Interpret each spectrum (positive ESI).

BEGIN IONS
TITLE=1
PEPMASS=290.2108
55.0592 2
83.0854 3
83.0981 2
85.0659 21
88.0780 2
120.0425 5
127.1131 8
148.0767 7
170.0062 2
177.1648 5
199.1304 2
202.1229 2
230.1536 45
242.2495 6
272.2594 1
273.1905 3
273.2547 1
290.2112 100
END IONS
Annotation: Tentative composition C18H28NO2+. The call may need more than this one scan. Elutes at 107 s.
Assigned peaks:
  83.0854: C6H11+
  177.1648: C13H21+
  230.1536: C15H20NO+ (loss of C3H8O)
  290.2112: precursor

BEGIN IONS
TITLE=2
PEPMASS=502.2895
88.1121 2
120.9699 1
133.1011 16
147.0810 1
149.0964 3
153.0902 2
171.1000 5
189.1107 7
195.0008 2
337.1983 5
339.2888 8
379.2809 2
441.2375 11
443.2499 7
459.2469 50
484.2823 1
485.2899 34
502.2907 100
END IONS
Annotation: C23H46NNaO7P+; most likely C23H46NO7P as [M+Na]+. No structure assigned. Class: Glycerophospholipids. This scan alone may not settle the call. Elutes at 113 s.
Assigned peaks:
  133.1011: C10H13+
  149.0964: C10H13O+
  153.0902: C9H13O2+
  171.1000: C7H16NaO3+
  189.1107: C9H17O4+
  441.2375: C21H39NaO6P+ (loss of C2H7NO)
  443.2499: C21H41NaO6P+ (loss of C2H5NO)
  459.2469: C21H41NaO7P+ (loss of C2H5N)
  502.2907: precursor

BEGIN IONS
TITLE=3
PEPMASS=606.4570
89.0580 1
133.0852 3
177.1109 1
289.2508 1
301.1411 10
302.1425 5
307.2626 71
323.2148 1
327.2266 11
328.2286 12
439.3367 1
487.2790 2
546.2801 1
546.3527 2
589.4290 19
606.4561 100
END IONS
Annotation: Tentative composition C30H65NNaO9+. This ion alone may not settle the call. Elutes at 144 s.
Assigned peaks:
  307.2626: C20H35O2+
  589.4290: C30H62NaO9+ (loss of NH3)
  606.4561: precursor

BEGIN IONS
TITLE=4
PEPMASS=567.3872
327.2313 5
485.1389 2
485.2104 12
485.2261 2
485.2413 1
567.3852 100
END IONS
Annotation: Composition C30H56NaO8+; not identified further. This ion alone may not settle the call. Elutes at 151 s.

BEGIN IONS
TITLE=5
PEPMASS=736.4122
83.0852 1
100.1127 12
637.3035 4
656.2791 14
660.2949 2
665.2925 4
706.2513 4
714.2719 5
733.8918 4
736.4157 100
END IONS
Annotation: Fragments with one fitting formula: 100.1127 C6H14N+, 83.0852 C6H11+. Formula: undetermined. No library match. Elutes at 156 s.

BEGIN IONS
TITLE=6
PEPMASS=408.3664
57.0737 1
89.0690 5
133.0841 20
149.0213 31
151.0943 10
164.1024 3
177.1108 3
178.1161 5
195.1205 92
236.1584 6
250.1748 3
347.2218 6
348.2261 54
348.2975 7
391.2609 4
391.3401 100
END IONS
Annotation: Tentative composition C22H50NO5+. This scan alone may not settle the call. Elutes at 171 s.

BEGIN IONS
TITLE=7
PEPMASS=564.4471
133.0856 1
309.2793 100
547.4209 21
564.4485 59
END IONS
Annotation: Likely CCCCCCCCC=CCCCCCCCC(=O)OCCOCCOCCOCCOCCOCCO or a close isomer (C30H58O8, [M+NH4]+). Class: Fatty Acyls. Elutes at 179 s.
Chance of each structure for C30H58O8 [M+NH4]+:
  CCCCCCCCC=CCCCCCCCC(=O)OCCOCCOCCOCCOCCOCCO, p=74%
  something else, p=26%
Assigned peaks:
  309.2793: C20H37O2+
  547.4209: C30H59O8+ (loss of NH3)
  564.4485: precursor

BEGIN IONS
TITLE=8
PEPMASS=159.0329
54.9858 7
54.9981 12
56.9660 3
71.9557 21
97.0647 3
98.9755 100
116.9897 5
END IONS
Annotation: Reads as inorganic or metal-containing ion. Elutes at 224 s.

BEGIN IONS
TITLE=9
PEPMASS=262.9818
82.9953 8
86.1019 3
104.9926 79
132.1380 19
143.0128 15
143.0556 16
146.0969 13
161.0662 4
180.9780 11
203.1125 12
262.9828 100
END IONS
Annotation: Formula: undetermined. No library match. Elutes at 224 s.

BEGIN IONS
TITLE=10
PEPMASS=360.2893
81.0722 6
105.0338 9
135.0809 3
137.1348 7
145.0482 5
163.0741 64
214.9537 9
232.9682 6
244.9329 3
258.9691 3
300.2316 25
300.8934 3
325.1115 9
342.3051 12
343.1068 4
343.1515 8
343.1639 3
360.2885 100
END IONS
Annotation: Tentative composition C23H38NO2+. Elutes at 225 s.
Assigned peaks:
  105.0338: C7H5O+
  163.0741: C10H11O2+
  300.2316: C20H30NO+ (loss of C3H8O)
  360.2885: precursor

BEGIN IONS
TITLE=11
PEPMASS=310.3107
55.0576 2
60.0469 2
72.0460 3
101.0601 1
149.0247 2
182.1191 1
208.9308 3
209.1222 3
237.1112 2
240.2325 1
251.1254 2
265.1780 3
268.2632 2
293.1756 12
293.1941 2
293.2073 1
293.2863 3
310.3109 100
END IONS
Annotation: Tentative composition C20H40NO+. Elutes at 243 s.

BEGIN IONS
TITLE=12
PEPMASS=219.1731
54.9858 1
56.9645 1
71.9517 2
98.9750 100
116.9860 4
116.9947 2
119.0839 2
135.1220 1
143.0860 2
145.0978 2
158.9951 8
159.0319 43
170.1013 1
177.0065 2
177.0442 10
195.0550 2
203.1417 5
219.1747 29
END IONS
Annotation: Tentative composition C15H23O+. The call may need more than this one scan. Much of the strong signal is not assigned to this ion. Elutes at 268 s.

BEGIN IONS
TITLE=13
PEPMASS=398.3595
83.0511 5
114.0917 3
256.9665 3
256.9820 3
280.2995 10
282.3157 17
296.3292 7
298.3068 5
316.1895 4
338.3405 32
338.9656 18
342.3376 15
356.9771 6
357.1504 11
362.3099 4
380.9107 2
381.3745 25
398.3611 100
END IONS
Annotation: Fragments with one fitting formula: 114.0917 C6H12NO+. Formula: undetermined. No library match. Elutes at 290 s.

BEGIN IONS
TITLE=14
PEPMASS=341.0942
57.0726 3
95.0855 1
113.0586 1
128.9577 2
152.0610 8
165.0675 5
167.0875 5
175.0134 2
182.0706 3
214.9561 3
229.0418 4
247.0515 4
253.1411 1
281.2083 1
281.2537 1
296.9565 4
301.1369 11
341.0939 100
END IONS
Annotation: C19H18O4P+; most likely C19H17O4P as [M+H]+. No structure assigned. Elutes at 297 s.

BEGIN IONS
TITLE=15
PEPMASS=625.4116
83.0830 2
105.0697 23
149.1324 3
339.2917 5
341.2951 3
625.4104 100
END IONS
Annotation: Fragments with one fitting formula: 149.1324 C11H17+, 105.0697 C8H9+. Formula: undetermined. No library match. Elutes at 300 s.

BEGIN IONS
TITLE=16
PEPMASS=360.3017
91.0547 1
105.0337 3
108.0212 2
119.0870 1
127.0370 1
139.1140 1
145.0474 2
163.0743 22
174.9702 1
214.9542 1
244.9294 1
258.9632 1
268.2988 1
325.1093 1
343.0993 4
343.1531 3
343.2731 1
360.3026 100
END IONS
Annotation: Ranked ion formulas (unconfirmed): C22H38N3O+ (35% of fragment height). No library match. Elutes at 303 s.

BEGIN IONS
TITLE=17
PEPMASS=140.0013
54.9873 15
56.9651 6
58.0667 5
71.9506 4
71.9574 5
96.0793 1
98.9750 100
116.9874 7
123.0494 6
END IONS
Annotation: Reads as inorganic or metal-containing ion. Elutes at 317 s.

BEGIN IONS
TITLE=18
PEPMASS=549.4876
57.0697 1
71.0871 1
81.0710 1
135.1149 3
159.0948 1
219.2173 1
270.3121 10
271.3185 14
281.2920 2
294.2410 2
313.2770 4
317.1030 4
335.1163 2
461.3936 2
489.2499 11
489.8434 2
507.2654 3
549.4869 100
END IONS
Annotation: Tentative composition C35H65O4+. The call may need more than this one scan. Elutes at 318 s.

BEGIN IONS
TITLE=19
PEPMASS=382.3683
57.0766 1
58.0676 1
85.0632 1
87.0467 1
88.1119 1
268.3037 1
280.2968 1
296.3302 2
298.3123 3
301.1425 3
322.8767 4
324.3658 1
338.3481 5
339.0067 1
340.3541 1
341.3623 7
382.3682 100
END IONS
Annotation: Tentative composition C24H48NO2+. Elutes at 323 s.

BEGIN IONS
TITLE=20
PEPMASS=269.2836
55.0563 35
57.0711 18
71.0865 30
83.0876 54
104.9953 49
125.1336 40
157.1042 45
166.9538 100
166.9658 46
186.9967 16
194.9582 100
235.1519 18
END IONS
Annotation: Tentative composition C18H37O+. Elutes at 325 s.

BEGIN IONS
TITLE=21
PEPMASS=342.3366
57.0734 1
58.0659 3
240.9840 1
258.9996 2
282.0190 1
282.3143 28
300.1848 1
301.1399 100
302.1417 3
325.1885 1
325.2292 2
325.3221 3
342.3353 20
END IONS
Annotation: Tentative composition C21H44NO2+. Much of the strong signal is not assigned to this ion. Elutes at 333 s.

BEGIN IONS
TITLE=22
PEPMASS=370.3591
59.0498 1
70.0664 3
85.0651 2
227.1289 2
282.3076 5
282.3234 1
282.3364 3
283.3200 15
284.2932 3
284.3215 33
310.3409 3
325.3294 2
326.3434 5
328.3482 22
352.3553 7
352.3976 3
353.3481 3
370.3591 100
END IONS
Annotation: Tentative composition C23H46NO2+. The selected precursor is its M+2 isotope peak. Elutes at 335 s.

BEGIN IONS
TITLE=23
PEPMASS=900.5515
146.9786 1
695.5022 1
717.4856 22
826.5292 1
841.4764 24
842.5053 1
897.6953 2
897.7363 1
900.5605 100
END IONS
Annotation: Tentative composition C45H84NNaO13P+. This ion alone may not settle the call. Elutes at 340 s.
Assigned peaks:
  841.4764: C42H75NaO13P+ (loss of C3H9N)
  900.5605: precursor

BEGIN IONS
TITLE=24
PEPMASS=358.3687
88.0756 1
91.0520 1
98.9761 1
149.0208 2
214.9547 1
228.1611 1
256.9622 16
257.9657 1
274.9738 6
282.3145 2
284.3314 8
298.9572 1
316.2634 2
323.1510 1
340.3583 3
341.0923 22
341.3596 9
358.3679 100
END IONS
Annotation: Tentative composition C22H48NO2+. Elutes at 341 s.

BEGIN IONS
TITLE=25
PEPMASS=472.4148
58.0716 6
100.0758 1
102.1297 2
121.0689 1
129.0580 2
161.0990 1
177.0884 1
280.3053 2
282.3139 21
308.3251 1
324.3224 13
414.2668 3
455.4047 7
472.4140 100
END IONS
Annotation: Tentative composition C31H54NO2+. This ion alone may not settle the call. Elutes at 345 s.

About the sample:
Source: Homo sapiens
Run details: medium: delipidated serum DMEM; method: QTOF positive mode; dose: 200 uM; genotype: GCKR knockdown; strain: Huh7 Lok cell line; material: cells; time: 24 h; treatment: oleic acid
Project: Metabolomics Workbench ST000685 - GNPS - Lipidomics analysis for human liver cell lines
